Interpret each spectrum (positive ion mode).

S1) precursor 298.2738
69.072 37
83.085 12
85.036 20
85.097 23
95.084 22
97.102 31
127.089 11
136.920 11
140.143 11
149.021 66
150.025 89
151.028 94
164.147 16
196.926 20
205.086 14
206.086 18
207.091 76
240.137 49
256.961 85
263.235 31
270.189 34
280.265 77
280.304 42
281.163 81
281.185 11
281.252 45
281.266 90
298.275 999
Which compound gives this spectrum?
Composition C18H36NO2+; not identified further. RT 1.9 min.

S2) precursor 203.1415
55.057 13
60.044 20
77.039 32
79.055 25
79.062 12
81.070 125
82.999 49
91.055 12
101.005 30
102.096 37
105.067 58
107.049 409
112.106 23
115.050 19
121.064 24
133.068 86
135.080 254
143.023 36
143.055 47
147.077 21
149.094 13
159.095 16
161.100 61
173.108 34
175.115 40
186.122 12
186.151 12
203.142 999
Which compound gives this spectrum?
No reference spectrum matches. No confident formula. Fragments with one fitting formula: 81.070 C6H9+, 79.055 C6H7+, 77.039 C6H5+. RT 2.0 min.

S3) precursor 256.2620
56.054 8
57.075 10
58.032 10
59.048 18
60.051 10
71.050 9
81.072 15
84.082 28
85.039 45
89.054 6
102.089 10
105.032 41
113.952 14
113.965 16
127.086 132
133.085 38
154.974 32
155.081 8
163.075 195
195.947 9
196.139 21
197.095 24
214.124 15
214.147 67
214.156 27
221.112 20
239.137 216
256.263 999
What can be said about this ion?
Ion formula probably C16H34NO+. RT 2.2 min.

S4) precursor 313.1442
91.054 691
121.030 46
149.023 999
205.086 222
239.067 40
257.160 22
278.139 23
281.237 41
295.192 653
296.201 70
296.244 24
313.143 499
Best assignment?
Likely Benzyl butyl phthalate, CCCCOC(=O)c1ccccc1C(=O)OCc1ccccc1 or a close isomer (C19H20O4, [M+H]+). This scan alone may not settle the call. Estimated probability 0.83. RT 2.3 min.
Structure candidates for C19H20O4 [M+H]+, most likely first: Benzyl butyl phthalate, CCCCOC(=O)c1ccccc1C(=O)OCc1ccccc1: 0.83 | none of these: 0.17
Peak assignments: 313.143 = C19H21O4+ (precursor) | 205.086 = C12H13O3+ | 149.023 = C8H5O3+ | 91.054 = C7H7+

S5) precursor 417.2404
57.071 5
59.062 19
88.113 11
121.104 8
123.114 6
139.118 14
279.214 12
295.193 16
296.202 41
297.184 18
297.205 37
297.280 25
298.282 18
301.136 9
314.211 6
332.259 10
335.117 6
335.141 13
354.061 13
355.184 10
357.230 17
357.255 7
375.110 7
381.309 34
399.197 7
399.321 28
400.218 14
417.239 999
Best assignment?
Ion formula probably C23H38KO4+. Another ion of the same compound would help confirm this. RT 2.2 min.

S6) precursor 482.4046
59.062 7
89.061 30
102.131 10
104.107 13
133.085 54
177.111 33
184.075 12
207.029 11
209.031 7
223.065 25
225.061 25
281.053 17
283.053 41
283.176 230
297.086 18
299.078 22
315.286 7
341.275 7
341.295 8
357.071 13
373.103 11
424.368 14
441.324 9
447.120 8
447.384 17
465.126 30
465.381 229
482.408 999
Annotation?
C25H56NO7+; most likely C25H52O7 as [M+NH4]+. No structure assigned. Likely class: Organooxygen compounds. Estimated probability 0.89. RT 2.1 min.
Structure candidates for C25H52O7 [M+NH4]+, most likely first: CCCCCCCCCCCCCOCCOCCOCCOCCOCCOCCO: 0.22 | CCCCCCCCCCCC(C)OCCOCCOCCOCCOCCOCCO (in silico): 0.10 | none of these: 0.68
Peak assignments: 482.408 = C25H56NO7+ (precursor) | 465.381 = C25H53O7+ (NH3 lost) | 283.176 = C12H27O7+

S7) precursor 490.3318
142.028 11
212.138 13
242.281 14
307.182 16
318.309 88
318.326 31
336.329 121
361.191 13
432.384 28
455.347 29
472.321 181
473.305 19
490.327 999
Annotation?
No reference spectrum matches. No confident formula. Precursor loses NH3 to 473.305, H2O to 472.321. RT 2.4 min.

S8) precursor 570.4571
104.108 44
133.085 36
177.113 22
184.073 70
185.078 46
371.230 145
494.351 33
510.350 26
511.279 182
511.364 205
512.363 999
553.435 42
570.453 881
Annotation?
C29H64NO9+; most likely C29H60O9 as [M+NH4]+. No structure assigned. Some main peaks are unassigned, so the spectrum may be mixed. RT 1.9 min.

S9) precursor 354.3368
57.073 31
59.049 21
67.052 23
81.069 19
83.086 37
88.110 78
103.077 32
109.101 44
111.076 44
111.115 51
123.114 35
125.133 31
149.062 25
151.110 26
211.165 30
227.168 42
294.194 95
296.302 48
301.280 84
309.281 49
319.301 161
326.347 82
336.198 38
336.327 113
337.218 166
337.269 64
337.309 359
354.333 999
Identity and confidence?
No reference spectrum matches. No confident formula. Precursor loses NH3 to 337.309, H2O to 336.327. Fragments with one fitting formula: 125.133 C9H17+, 109.101 C8H13+, 83.086 C6H11+, 59.049 C3H7O+. RT 2.5 min.

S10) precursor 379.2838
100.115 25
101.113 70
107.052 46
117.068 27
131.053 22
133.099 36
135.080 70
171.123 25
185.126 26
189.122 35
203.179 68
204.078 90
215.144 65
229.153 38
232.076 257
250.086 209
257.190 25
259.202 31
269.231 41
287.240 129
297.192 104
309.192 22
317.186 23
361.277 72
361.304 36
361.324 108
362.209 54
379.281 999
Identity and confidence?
C23H39O4+; most likely C23H38O4 as [M+H]+. No structure assigned. RT 2.3 min.

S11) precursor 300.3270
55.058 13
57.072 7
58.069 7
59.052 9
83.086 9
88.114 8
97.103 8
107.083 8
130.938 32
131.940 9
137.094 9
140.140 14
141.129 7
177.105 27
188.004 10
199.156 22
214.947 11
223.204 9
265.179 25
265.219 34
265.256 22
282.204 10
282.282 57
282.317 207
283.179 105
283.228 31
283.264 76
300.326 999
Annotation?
Ion formula probably C19H42NO+. RT 2.5 min.

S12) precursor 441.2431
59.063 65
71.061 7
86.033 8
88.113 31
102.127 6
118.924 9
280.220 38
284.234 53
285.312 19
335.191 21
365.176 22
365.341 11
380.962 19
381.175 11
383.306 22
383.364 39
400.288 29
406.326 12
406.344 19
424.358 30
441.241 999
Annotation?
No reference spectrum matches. No confident formula. Fragments with one fitting formula: 102.127 C6H16N+, 88.113 C5H14N+, 71.061 C3H7N2+. RT 2.2 min.

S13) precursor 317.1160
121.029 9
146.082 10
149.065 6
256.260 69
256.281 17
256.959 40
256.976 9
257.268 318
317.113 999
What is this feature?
Ion formula probably C16H22KO4+. Another ion of the same compound would help confirm this. RT 2.5 min.

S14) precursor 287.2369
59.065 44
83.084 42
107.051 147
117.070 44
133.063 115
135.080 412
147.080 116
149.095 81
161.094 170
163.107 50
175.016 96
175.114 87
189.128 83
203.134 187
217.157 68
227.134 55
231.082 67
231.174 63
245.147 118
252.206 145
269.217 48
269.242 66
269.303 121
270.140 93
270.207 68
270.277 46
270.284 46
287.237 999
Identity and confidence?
Ion formula probably C20H31O+. RT 2.2 min.

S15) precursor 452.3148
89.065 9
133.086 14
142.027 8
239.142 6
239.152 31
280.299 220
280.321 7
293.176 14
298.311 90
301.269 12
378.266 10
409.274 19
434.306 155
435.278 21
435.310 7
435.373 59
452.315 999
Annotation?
Tentatively the lipid LPE O-17:1 (C22H46NO6P, [M+H]+). Estimated probability 0.60. RT 2.4 min.
Peak assignments: 452.315 = C22H47NO6P+ (precursor) | 434.306 = C22H45NO5P+ (H2O lost) | 409.274 = C20H42O6P+ (C2H5N lost) | 298.311 = C19H40NO+ | 280.299 = C19H38N+ | 239.152 = C13H21NO3+•

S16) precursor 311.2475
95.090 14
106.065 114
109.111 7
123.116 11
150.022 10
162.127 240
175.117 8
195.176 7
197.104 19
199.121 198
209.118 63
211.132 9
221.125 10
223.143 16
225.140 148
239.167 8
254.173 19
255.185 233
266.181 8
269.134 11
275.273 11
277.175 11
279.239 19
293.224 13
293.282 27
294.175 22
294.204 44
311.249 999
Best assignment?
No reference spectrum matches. No confident formula. Precursor loses C4H8 to 255.185. Fragments with one fitting formula: 106.065 C7H8N+. RT 2.0 min.

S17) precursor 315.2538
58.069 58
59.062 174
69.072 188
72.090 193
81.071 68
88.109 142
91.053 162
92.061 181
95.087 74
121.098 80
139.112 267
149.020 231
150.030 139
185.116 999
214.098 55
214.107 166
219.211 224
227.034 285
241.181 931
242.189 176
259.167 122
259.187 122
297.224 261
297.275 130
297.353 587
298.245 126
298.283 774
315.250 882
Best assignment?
[M+H]+ of C18H34O4; a weak lead is Dibutyl sebacate, CCCCOC(=O)CCCCCCCCC(=O)OCCCC or something close to it. RT 2.4 min.

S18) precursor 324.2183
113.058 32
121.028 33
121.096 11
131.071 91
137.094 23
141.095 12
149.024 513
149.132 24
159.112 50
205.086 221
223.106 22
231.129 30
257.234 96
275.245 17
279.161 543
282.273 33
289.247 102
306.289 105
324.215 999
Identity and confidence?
Composition C18H30NO4+; not identified further. This scan alone may not settle the call. RT 2.4 min.

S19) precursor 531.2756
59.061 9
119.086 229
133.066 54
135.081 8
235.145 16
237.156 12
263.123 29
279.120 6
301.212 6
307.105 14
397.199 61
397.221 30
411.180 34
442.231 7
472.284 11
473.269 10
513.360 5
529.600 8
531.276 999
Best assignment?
Ion formula probably C33H39O6+. Another ion of the same compound would help confirm this. Estimated probability 0.75. RT 2.2 min.
Peak assignments: 531.276 = C33H39O6+ (precursor) | 473.269 = C31H37O4+ (C2H2O2 lost) | 411.180 = C24H27O6+ | 397.199 = C24H29O5+ | 133.066 = C9H9O+ | 119.086 = C9H11+

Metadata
Organism or sample type: Mus musculus
Strain: C57BL/6
Treatment: high-fat diet
Material: dorsal root ganglia
Time: 16 weeks of age
Study: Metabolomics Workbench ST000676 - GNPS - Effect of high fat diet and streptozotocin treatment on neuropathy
